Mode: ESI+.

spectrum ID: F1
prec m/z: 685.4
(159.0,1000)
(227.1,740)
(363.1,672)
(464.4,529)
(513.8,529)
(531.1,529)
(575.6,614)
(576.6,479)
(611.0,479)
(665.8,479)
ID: Best ion formula, uncertain: C42H63NaO4P+. This ion alone may not settle the call. Elutes at 11.5 min.

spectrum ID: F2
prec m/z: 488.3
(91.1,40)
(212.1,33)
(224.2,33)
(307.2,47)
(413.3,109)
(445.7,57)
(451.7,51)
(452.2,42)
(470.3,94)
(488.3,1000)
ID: Best ion formula, uncertain: C26H43NNaO6+. A better scan would help confirm this. Elutes at 3.0 min.

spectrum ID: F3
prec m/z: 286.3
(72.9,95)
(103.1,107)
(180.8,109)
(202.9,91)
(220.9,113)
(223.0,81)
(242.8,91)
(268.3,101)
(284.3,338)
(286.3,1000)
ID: Ion formula C18H40NO+; adduct and structure open. A better scan would help confirm this. Elutes at 10.7 min.

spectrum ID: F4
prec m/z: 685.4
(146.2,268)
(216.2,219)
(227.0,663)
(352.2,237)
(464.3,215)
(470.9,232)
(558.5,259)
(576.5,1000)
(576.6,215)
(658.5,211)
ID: Best ion formula, uncertain: C42H63NaO4P+. This ion alone may not settle the call. Elutes at 11.5 min.

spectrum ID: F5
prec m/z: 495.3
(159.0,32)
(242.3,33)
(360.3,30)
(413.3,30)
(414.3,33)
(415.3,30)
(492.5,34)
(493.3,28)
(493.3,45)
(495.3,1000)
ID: Best ion formula, uncertain: C29H45NaO3P+. This ion alone may not settle the call. Elutes at 10.0 min.

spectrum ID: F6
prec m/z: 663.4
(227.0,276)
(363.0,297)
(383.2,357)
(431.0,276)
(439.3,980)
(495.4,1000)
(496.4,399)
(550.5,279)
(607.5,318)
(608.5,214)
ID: Best ion formula, uncertain: C42H64O4P+. A better scan would help confirm this. Elutes at 11.6 min.

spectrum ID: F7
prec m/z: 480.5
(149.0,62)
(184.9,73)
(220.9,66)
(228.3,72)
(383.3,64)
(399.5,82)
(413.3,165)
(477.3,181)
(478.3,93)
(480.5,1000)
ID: Best ion formula, uncertain: C33H70N+. A better scan would help confirm this. Elutes at 10.4 min.

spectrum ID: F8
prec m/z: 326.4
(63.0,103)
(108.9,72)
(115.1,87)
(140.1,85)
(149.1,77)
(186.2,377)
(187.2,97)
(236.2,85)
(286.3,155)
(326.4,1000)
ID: [M]+ of C22H48N; a weak lead is Didecyl-dimethylammonium, CCCCCCCCCC[N+](C)(C)CCCCCCCCCC or something close to it. Elutes at 6.7 min.

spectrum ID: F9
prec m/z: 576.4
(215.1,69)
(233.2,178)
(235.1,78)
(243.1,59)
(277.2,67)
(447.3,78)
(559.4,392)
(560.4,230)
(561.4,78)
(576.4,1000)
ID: Best ion formula, uncertain: C30H58NO9+. A better scan would help confirm this. Confidence 0.86. Elutes at 5.3 min.

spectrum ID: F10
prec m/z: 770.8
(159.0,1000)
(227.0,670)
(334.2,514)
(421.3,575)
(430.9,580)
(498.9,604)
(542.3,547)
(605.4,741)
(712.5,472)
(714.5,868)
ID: Reads as salt cluster ion (C11H7O18F6Na10+). A better scan would help confirm this. Confidence 0.85. Elutes at 10.7 min.

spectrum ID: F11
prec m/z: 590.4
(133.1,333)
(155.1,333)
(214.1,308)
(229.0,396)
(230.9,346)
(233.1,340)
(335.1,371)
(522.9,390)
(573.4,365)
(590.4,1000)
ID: Best ion formula, uncertain: C31H60NO9+. A better scan would help confirm this. Elutes at 6.1 min.

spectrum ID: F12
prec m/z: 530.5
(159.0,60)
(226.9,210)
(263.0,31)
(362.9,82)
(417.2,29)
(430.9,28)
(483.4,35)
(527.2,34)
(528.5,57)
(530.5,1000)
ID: Best ion formula, uncertain: C34H69NNaO+. This ion alone may not settle the call. Elutes at 12.0 min.

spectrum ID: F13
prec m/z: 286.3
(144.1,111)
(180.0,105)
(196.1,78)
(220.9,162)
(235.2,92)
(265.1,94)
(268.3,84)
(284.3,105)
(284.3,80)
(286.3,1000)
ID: Best ion formula, uncertain: C18H40NO+. A better scan would help confirm this. Elutes at 8.7 min.

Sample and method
Organism: Cyanobacteria
Acquired on: maXis
Preparation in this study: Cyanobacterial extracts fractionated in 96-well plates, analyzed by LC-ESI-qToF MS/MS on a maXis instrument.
Method: LC-ESI-qToF MS/MS, maXis
Data set: Cyanobacteria
